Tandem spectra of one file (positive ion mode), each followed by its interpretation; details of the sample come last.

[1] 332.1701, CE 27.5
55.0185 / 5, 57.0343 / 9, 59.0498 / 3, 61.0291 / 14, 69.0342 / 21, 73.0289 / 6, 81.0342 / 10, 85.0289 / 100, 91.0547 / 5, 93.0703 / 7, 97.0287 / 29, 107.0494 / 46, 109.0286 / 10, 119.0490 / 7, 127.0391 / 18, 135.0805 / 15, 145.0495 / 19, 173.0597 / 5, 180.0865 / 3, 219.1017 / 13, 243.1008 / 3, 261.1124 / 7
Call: Tentatively OCCCc1ccc(OC2OC(CO)C(O)C(O)C2O)cc1 or a related isomer (C15H22O7, [M+NH4]+). (p = 0.52).
Candidates for C15H22O7 [M+NH4]+, with the chance of each: OCCCc1ccc(OC2OC(CO)C(O)C(O)C2O)cc1 (0.24) | OCC1OC(OCCCc2ccc(O)cc2)C(O)C(O)C1O (0.04) | something else (0.72)
Annotated peaks: 261.1124 C15H17O4+ (H9NO3 lost) | 219.1017 C13H15O3+ | 173.0597 C11H9O2+ | 145.0495 C6H9O4+ | 135.0805 C9H11O+ | 127.0391 C6H7O3+ | 119.0490 C8H7O+ | 109.0286 C6H5O2+ | 107.0494 C7H7O+ | 97.0287 C5H5O2+ | 93.0703 C7H9+ | 91.0547 C7H7+ | 85.0289 C4H5O2+ | 81.0342 C5H5O+ | 73.0289 C3H5O2+ | 69.0342 C4H5O+ | 61.0291 C2H5O2+ | 57.0343 C3H5O+ | 55.0185 C3H3O+

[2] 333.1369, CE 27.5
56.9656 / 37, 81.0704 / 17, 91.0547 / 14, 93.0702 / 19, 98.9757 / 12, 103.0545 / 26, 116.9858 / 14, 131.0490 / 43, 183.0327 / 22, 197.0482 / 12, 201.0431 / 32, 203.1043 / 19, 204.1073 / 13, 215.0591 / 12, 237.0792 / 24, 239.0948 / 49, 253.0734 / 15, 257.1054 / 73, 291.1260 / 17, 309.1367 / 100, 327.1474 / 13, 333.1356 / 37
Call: Precursor loses C2H2O to 291.1260. Low-mass fragments fit 103.0545 C8H7+, 93.0702 C7H9+, 91.0547 C7H7+, 81.0704 C6H9+. Ranked ion formulas (unconfirmed): C15H25O6S+ (score 0.21, explains 71%).

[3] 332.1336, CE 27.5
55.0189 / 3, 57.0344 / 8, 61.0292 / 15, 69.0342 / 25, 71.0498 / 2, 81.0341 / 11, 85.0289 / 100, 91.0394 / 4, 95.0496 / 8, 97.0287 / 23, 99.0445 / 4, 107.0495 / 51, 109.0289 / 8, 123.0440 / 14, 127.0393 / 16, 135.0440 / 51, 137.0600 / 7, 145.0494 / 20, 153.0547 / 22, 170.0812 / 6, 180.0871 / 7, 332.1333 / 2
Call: Tentatively Mandelic acid O-Glucopyranoside, O=C(O)C(OC1OC(CO)C(O)C(O)C1O)c1ccccc1 or a related isomer (C14H18O8, [M+NH4]+). Class: Organooxygen compounds. (p = 0.53).
Candidates for C14H18O8 [M+NH4]+, with the chance of each: Mandelic acid O-Glucopyranoside, O=C(O)C(OC1OC(CO)C(O)C(O)C1O)c1ccccc1 (0.53) | O=C(O)Cc1ccc(OC2OC(CO)C(O)C(O)C2O)cc1 (0.06) | 2-Hydroxyphenylacetic acid O-b-glucoside, O=C(O)Cc1ccccc1OC1OC(CO)C(O)C(O)C1O (0.05) | something else (0.36)
Annotated peaks: 332.1333 precursor | 180.0871 C6H14NO5+ | 170.0812 C8H12NO3+ | 153.0547 C8H9O3+ | 145.0494 C6H9O4+ | 137.0600 C8H9O2+ | 135.0440 C8H7O2+ | 127.0393 C6H7O3+ | 123.0440 C7H7O2+ | 109.0289 C6H5O2+ | 107.0495 C7H7O+ | 97.0287 C5H5O2+ | 95.0496 C6H7O+ | 85.0289 C4H5O2+ | 81.0341 C5H5O+ | 69.0342 C4H5O+ | 61.0292 C2H5O2+ | 57.0344 C3H5O+

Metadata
Source given for the study: Illicium henryi
MS platform: Q Exactive
Title: Reference metabolome of Illicium henryi, several tissues, redundant spectra removed
